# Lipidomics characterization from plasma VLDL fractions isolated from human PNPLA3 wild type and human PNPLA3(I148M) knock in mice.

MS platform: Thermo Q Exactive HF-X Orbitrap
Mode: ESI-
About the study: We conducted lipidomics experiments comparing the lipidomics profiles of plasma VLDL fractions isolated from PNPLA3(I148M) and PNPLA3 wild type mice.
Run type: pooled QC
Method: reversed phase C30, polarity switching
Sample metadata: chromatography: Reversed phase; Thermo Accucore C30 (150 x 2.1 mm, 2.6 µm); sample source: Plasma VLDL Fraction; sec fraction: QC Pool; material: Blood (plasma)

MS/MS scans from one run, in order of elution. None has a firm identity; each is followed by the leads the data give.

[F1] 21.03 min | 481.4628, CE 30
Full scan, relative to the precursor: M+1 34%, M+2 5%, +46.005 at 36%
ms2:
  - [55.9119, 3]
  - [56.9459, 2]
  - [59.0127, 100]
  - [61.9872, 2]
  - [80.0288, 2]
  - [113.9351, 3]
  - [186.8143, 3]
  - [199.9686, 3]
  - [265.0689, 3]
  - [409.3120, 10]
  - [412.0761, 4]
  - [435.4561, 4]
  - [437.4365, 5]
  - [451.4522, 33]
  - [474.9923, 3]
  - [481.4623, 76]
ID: The ion is C31H61O3-.

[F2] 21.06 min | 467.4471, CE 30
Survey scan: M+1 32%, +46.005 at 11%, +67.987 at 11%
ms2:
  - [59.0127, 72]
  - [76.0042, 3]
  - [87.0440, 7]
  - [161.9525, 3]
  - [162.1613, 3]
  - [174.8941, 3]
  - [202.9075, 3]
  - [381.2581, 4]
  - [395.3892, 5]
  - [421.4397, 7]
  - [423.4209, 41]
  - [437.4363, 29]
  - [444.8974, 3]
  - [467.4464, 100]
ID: The ion is C30H59O3-.

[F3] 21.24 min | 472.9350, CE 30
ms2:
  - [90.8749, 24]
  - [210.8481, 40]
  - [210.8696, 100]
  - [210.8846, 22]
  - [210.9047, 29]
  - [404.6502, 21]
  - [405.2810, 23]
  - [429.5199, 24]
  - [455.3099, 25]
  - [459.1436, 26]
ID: Reads as inorganic or metal-containing ion. (p = 0.65) The spectrum may be mixed.
